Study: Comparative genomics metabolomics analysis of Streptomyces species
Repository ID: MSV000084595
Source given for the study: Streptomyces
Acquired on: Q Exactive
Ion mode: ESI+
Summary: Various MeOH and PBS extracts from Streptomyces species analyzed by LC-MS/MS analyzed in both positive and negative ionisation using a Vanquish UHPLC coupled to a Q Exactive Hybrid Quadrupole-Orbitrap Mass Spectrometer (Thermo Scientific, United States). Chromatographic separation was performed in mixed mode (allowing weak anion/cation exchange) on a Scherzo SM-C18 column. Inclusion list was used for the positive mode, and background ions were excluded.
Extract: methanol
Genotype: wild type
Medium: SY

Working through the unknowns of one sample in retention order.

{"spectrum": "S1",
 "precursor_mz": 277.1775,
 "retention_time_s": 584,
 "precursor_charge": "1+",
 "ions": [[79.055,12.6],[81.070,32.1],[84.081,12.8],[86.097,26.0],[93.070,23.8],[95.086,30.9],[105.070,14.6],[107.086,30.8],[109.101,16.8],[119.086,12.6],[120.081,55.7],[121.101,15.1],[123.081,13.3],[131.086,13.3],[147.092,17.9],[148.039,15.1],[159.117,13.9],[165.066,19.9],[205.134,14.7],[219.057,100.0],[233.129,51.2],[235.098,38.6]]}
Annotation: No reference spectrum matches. No formula scored well. Small ions: 123.081 C8H11O+, 121.101 C9H13+, 109.101 C8H13+, 107.086 C8H11+, 95.086 C7H11+, 93.070 C7H9+, 86.097 C5H12N+, 84.081 C5H10N+, 81.070 C6H9+, 79.055 C6H7+. Commonly read as 86.097 (leucine or isoleucine immonium), though other structures fit.

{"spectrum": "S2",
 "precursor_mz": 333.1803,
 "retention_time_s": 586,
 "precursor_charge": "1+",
 "ions": [[70.066,8.4,"C4H8N+"],[86.097,20.5,"C5H12N+"],[91.055,10.3,"C7H7+"],[105.070,45.1,"C8H9+"],[112.112,17.9,"C7H14N+"],[116.071,13.2,"C5H10NO2+"],[120.081,16.9,"C8H10N+"],[129.070,20.6,"C10H9+"],[130.065,22.0,"C9H8N+"],[146.096,67.4,"C10H12N+"],[156.081,13.2,"C11H10N+"],[158.118,10.8,"C8H16NO2+"],[168.995,12.0],[174.091,100.0,"C11H12NO+"],[202.086,10.7,"C12H12NO2+"],[259.181,7.1,"C16H23N2O+ (C2H2O3 lost)"],[271.060,7.7],[287.037,80.0],[289.154,7.4,"C16H21N2O3+ (C2H4O lost)"],[305.186,23.6,"C17H25N2O3+ (CO lost)"],[315.032,29.3],[333.176,27.4]]}
Annotation: Ion formula probably C18H25N2O4+. This scan alone may not settle the call. (p = 0.70)

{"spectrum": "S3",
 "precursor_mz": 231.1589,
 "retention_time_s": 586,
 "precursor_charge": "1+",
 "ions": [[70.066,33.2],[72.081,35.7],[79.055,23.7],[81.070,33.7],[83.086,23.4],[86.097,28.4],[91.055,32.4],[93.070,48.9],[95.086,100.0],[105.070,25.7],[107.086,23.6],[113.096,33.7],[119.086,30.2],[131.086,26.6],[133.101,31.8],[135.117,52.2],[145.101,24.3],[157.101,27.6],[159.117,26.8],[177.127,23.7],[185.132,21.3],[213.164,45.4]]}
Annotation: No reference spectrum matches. No formula scored well. Neutral losses: 3 H2O to 177.127. Small ions: 113.096 C7H13O+, 95.086 C7H11+, 86.097 C5H12N+, 83.086 C6H11+, 81.070 C6H9+. Commonly read as 86.097 (leucine or isoleucine immonium), though other structures fit.

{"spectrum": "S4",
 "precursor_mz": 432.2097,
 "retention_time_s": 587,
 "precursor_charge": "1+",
 "ions": [[70.067,12.8],[72.082,3.9],[81.072,3.7],[84.046,3.8],[86.098,16.2],[95.087,3.8],[109.102,4.0,"C8H13+"],[116.071,10.4,"C5H10NO2+"],[120.081,4.6,"C8H10N+"],[130.050,2.9,"C5H8NO3+"],[138.053,17.1,"C5H9NNaO2+"],[139.112,4.5,"C9H15O+"],[182.083,3.0],[184.092,3.9],[192.100,3.1,"C9H15NNaO2+"],[235.105,13.6,"C10H16N2NaO3+"],[238.105,6.7,"C10H17NNaO4+"],[276.127,5.3,"C18H16N2O+•"],[293.211,5.7,"C18H29O3+"],[335.158,36.9,"C15H24N2NaO5+ (C5H7NO lost)"],[414.229,8.8],[432.209,100.0,"precursor"]]}
Annotation: Likely formula C20H31N3O6 ([M+Na]+, ion C20H31N3NaO6+). This scan alone may not settle the call. (p = 0.74)

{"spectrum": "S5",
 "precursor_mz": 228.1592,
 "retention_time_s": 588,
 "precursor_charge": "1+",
 "ions": [[70.066,100.0,"C4H8N+"],[71.086,7.0,"C5H11+"],[81.070,9.0,"C6H9+"],[86.097,21.2,"C5H12N+"],[91.055,5.4,"C7H7+"],[95.086,5.6,"C7H11+"],[99.081,8.1,"C6H11O+"],[105.070,4.1,"C8H9+"],[109.101,36.3,"C8H13+"],[116.071,25.5,"C5H10NO2+"],[119.086,6.0,"C9H11+"],[125.071,12.1],[131.086,5.1,"C10H11+ (C2H11NO3 lost)"],[141.127,15.1,"C9H17O+ (C3H5NO2 lost)"],[145.101,5.1,"C11H13+ (CH9NO3 lost)"],[147.117,4.8,"C11H15+ (CH7NO3 lost)"],[153.102,5.4],[169.122,6.9,"C10H17O2+ (C2H5NO lost)"],[173.117,8.3,"C9H17O3+ (C3H5N lost)"],[181.097,52.7],[183.091,10.0],[185.108,5.4]]}
Annotation: Ion formula probably C12H22NO3+. (p = 0.59)

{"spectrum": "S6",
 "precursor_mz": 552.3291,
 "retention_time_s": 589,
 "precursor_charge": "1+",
 "ions": [[70.066,14.7,"C4H8N+"],[71.074,3.0],[81.070,4.9,"C6H9+"],[86.097,41.7,"C5H12N+"],[87.100,8.6],[93.070,3.1],[95.086,3.1],[97.102,3.5],[104.107,93.9,"C5H14NO+"],[105.111,21.5],[107.086,3.1],[116.071,5.1,"C5H10NO2+"],[125.000,19.3,"C2H6O4P+"],[125.096,4.2,"C8H13O+"],[184.073,100.0,"C5H15NO4P+"],[185.077,24.6],[227.128,3.7],[291.195,3.0],[453.243,3.5],[453.328,7.2],[517.313,3.6],[535.323,13.2]]}
Annotation: Tentatively the lipid PC 18:1;O (C26H50NO9P, [M+H]+). (p = 0.70)

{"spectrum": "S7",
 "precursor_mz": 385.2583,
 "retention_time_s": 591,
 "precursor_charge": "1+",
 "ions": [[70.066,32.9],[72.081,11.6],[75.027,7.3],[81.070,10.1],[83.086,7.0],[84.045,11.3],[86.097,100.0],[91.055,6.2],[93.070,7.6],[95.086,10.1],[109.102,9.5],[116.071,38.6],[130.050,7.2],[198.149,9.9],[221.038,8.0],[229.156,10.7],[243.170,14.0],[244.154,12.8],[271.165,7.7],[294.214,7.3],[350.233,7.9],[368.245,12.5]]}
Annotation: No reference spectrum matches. No formula scored well. Small ions: 130.050 C5H8NO3+, 116.071 C5H10NO2+, 109.102 C8H13+, 95.086 C7H11+, 93.070 C7H9+, 91.055 C7H7+, 86.097 C5H12N+, 84.045 C4H6NO+, 83.086 C6H11+, 81.070 C6H9+. Commonly read as 86.097 (leucine or isoleucine immonium), though other structures fit.

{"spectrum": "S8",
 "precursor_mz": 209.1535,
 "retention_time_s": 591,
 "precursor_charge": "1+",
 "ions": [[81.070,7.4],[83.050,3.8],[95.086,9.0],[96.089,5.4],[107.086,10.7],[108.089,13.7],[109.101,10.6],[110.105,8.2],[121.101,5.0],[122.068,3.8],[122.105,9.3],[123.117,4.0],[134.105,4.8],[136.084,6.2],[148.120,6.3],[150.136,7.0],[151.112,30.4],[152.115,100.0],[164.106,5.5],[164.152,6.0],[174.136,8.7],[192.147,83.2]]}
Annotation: Likely formula C13H20O2 ([M+H]+, ion C13H21O2+). Some main peaks are unassigned, so the spectrum may be mixed.

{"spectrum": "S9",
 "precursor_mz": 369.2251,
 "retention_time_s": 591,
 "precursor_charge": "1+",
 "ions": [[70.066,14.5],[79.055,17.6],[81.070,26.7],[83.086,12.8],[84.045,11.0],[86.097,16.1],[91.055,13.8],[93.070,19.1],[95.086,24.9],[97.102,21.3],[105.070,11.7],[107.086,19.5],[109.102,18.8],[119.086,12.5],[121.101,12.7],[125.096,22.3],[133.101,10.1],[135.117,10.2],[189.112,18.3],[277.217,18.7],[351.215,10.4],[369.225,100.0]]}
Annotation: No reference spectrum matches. No formula scored well. Neutral losses: H2O to 351.215. Small ions: 135.117 C10H15+, 133.101 C10H13+, 125.096 C8H13O+, 121.101 C9H13+, 119.086 C9H11+, 109.102 C8H13+, 107.086 C8H11+, 105.070 C8H9+, 97.102 C7H13+, 95.086 C7H11+, 93.070 C7H9+, 91.055 C7H7+, 86.097 C5H12N+, 84.045 C4H6NO+, 83.086 C6H11+, 81.070 C6H9+, 79.055 C6H7+. Commonly read as 91.055 (benzyl or tropylium), 86.097 (leucine or isoleucine immonium), 84.045 (glutamate or glutamine fragment), though other structures fit.

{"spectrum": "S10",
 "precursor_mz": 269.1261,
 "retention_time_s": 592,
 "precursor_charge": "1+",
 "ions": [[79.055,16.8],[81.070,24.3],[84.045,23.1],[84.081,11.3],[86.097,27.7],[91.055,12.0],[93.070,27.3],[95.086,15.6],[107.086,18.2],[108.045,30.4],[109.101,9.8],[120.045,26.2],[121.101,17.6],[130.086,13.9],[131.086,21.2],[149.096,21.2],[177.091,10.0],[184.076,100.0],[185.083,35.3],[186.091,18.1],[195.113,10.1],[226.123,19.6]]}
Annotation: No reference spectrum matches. No formula scored well. Small ions: 149.096 C10H13O+, 131.086 C10H11+, 130.086 C6H12NO2+, 121.101 C9H13+, 109.101 C8H13+, 108.045 C6H6NO+, 107.086 C8H11+, 95.086 C7H11+, 93.070 C7H9+, 91.055 C7H7+, 86.097 C5H12N+, 84.081 C5H10N+, 84.045 C4H6NO+, 81.070 C6H9+, 79.055 C6H7+. Commonly read as 84.045 (glutamate or glutamine fragment), though other structures fit.

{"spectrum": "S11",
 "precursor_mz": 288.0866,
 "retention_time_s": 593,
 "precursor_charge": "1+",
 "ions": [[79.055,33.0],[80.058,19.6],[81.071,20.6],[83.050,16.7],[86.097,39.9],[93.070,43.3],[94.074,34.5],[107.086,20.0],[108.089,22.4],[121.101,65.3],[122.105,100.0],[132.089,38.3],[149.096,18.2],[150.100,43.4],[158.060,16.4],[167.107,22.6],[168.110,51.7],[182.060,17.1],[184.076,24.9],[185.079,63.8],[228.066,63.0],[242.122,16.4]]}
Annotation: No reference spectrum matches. No formula scored well. Neutral losses: C2H4O2 to 228.066. Small ions: 158.060 C10H8NO+, 107.086 C8H11+, 93.070 C7H9+, 86.097 C5H12N+, 83.050 C5H7O+, 81.071 C6H9+.

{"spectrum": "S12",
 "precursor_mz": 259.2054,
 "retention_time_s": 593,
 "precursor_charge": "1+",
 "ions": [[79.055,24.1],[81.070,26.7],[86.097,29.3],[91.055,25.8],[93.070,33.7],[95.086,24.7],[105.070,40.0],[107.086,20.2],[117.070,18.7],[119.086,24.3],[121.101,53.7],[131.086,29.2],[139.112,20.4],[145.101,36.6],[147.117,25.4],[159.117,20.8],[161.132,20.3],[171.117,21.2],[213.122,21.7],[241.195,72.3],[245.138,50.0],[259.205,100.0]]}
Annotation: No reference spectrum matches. No formula scored well. Neutral losses: H2O to 241.195. Small ions: 171.117 C13H15+, 161.132 C12H17+, 159.117 C12H15+, 147.117 C11H15+, 145.101 C11H13+, 139.112 C9H15O+, 131.086 C10H11+, 121.101 C9H13+, 119.086 C9H11+, 117.070 C9H9+, 107.086 C8H11+, 105.070 C8H9+, 95.086 C7H11+, 93.070 C7H9+, 91.055 C7H7+, 81.070 C6H9+, 79.055 C6H7+. Commonly read as 91.055 (benzyl or tropylium), though other structures fit.

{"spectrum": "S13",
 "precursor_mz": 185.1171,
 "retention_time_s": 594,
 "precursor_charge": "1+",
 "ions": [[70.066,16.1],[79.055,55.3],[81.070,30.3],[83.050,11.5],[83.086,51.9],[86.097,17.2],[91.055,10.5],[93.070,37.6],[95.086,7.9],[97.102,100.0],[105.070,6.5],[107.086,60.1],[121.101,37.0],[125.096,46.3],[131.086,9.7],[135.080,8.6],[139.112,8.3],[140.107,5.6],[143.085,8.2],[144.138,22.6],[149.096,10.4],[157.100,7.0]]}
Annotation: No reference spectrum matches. No formula scored well. Neutral losses: 2 H2O to 149.096, C2H4O2 to 125.096, CH2O2 + H2O to 121.101. Small ions: 139.112 C9H15O+, 125.096 C8H13O+, 121.101 C9H13+, 107.086 C8H11+, 97.102 C7H13+, 95.086 C7H11+, 93.070 C7H9+, 83.086 C6H11+, 83.050 C5H7O+, 81.070 C6H9+, 79.055 C6H7+.

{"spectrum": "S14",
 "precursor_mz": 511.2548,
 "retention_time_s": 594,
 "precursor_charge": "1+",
 "ions": [[70.066,83.0,"C4H8N+"],[71.069,18.0],[72.081,5.1,"C4H10N+"],[86.097,11.4,"C5H12N+"],[116.071,7.9,"C5H10NO2+"],[130.065,49.4,"C9H8N+"],[131.069,28.1],[132.072,5.3],[227.118,78.3,"C14H15N2O+"],[228.121,92.8,"C9H16N4O3+•"],[229.124,49.9],[229.155,12.8,"C11H21N2O3+"],[230.158,12.7],[231.160,6.3],[255.113,72.7,"C15H15N2O2+"],[256.116,100.0],[257.119,70.4,"C16H17O3+"],[283.107,23.4,"C16H15N2O3+"],[284.111,39.6],[285.113,34.1,"C17H17O4+"],[370.213,6.9,"C21H28N3O3+"],[382.166,9.7,"C22H24NO5+"]]}
Annotation: Likely formula C27H34N4O6 ([M+H]+, ion C27H35N4O6+). (p = 0.77)

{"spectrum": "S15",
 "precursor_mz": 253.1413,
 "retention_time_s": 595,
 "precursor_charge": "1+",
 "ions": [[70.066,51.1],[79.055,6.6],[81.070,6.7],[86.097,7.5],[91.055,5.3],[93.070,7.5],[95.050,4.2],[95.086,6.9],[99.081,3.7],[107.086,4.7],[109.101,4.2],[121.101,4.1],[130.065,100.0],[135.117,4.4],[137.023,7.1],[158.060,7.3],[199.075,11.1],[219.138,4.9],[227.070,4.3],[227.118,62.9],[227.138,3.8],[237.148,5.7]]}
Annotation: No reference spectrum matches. No formula scored well. Small ions: 130.065 C9H8N+, 95.086 C7H11+, 86.097 C5H12N+, 81.070 C6H9+. Commonly read as 130.065 (indole methylene), though other structures fit.

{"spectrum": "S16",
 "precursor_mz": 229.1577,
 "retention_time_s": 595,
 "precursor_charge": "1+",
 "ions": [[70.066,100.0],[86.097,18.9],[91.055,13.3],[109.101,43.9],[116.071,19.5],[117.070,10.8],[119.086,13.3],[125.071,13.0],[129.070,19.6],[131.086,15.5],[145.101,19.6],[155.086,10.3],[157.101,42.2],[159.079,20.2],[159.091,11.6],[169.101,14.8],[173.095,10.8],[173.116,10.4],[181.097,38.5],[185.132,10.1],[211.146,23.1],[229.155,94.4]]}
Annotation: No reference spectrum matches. No formula scored well. Neutral losses: C4H8 to 173.095. Small ions: 169.101 C13H13+, 157.101 C12H13+, 155.086 C12H11+, 145.101 C11H13+, 131.086 C10H11+, 129.070 C10H9+, 119.086 C9H11+, 117.070 C9H9+, 109.101 C8H13+, 91.055 C7H7+.

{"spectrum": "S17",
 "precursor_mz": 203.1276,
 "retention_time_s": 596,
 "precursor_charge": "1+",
 "ions": [[79.055,14.2,"C6H7+"],[81.070,69.3,"C6H9+"],[83.086,13.2,"C6H11+"],[91.055,19.6,"C7H7+"],[93.070,21.8,"C7H9+"],[95.086,66.7,"C7H11+"],[97.102,26.6,"C7H13+"],[105.070,58.4,"C8H9+ (C2H10O4 lost)"],[107.086,50.7,"C8H11+ (C2H8O4 lost)"],[109.102,41.8,"C8H13+ (C2H6O4 lost)"],[119.086,54.4,"C9H11+ (CH8O4 lost)"],[121.101,28.4,"C9H13+ (CH6O4 lost)"],[123.117,11.5,"C9H15+ (CH4O4 lost)"],[125.096,25.2,"C8H13O+ (C2H6O3 lost)"],[131.086,9.7,"C10H11+ (H8O4 lost)"],[133.101,60.3],[135.117,9.5],[145.101,7.6],[147.080,8.5],[147.117,100.0],[161.132,33.2],[175.148,14.7]]}
Annotation: Likely formula C10H18O4 ([M+H]+, ion C10H19O4+). (p = 0.95).
Chance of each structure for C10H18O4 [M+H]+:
  COC(=O)CCCCCCCC(=O)O 15%
  Sebacic acid, O=C(O)CCCCCCCCC(=O)O 15%
  none of these 70%

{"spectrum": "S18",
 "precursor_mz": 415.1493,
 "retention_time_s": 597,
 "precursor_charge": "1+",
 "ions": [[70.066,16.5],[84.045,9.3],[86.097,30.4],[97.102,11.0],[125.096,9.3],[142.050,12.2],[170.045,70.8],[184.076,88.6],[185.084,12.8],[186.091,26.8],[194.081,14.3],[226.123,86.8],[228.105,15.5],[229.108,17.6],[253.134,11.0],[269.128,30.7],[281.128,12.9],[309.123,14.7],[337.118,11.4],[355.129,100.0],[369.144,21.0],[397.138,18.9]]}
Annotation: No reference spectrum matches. Tentative formulas, best first: C21H23N2O7+ 0.85. Top candidate: [M+H]+ of C21H22N2O7. If C21H23N2O7+: fragment formulas: 355.129 C19H19N2O5+, 337.118 C19H17N2O4+, 309.123 C18H17N2O3+, 281.128 C17H17N2O2+, 269.128 C16H17N2O2+, 253.134 C16H17N2O+, 229.108 C11H17O5+, 226.123 C15H16NO+, 194.081 C10H12NO3+, 186.091 C12H12NO+, 184.076 C12H10NO+, 170.045 C7H8NO4+, 142.050 C6H8NO3+, 125.096 C8H13O+, 97.102 C7H13+, 86.097 C5H12N+, 84.045 C4H6NO+, 70.066 C4H8N+. Neutral losses: CH2O2 to 369.144, C2H4O2 to 355.129.

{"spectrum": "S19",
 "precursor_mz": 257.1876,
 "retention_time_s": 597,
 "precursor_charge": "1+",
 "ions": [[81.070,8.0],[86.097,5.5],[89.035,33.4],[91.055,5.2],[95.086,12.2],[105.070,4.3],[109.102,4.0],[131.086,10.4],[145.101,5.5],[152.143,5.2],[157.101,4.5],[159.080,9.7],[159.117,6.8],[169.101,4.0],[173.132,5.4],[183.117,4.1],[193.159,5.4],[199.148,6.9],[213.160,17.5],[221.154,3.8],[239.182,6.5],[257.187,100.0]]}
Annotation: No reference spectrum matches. No formula scored well. Small ions: 152.143 C10H18N+, 109.102 C8H13+, 105.070 C8H9+, 95.086 C7H11+, 91.055 C7H7+, 86.097 C5H12N+, 81.070 C6H9+. Commonly read as 91.055 (benzyl or tropylium), 86.097 (leucine or isoleucine immonium), though other structures fit.

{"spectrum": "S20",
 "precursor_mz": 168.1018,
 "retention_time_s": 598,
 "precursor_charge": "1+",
 "ions": [[70.029,100.0,"C3H4NO+ (C6H10O lost)"],[70.066,6.2,"C4H8N+ (C5H6O2 lost)"],[71.086,57.1,"C5H11+ (C4H3NO2 lost)"],[81.070,4.8,"C6H9+ (C3H5NO2 lost)"],[83.050,3.7],[84.081,3.1],[94.074,3.6],[98.024,11.1,"C4H4NO2+ (C5H10 lost)"],[98.060,3.6],[99.081,45.2,"C6H11O+ (C3H3NO lost)"],[100.040,7.4,"C4H6NO2+ (C5H8 lost)"],[108.089,5.8],[109.029,10.0,"C6H5O2+ (C3H9N lost)"],[109.102,3.1],[122.060,2.9],[122.105,3.8],[125.096,3.1],[126.055,4.6,"C6H8NO2+ (C3H6 lost)"],[127.039,3.6],[140.081,2.9],[151.075,7.2,"C9H11O2+ (NH3 lost)"],[168.101,21.9,"precursor"]]}
Annotation: Likely formula C9H13NO2 ([M+H]+, ion C9H14NO2+). (p = 0.83)

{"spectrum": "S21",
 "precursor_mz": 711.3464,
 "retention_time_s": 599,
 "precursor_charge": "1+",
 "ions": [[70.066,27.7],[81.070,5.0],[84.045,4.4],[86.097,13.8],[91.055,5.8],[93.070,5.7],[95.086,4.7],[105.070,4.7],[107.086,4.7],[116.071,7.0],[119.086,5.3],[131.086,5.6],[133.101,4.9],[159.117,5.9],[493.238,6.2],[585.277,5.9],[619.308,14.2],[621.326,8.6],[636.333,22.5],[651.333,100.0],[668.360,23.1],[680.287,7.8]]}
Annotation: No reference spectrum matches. No formula scored well. Small ions: 159.117 C12H15+, 131.086 C10H11+, 119.086 C9H11+, 116.071 C5H10NO2+, 93.070 C7H9+, 91.055 C7H7+, 86.097 C5H12N+.

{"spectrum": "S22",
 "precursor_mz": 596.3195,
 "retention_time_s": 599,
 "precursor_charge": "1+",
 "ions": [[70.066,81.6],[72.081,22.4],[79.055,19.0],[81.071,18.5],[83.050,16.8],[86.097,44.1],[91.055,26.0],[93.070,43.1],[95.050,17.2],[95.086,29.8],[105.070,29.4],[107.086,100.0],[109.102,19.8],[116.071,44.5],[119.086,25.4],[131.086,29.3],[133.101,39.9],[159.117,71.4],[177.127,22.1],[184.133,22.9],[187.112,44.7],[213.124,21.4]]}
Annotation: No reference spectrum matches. No formula scored well. Small ions: 159.117 C12H15+, 133.101 C10H13+, 131.086 C10H11+, 119.086 C9H11+, 116.071 C5H10NO2+, 109.102 C8H13+, 107.086 C8H11+, 105.070 C8H9+, 95.086 C7H11+, 95.050 C6H7O+, 93.070 C7H9+, 91.055 C7H7+, 86.097 C5H12N+, 79.055 C6H7+. Commonly read as 91.055 (benzyl or tropylium), 86.097 (leucine or isoleucine immonium), though other structures fit.
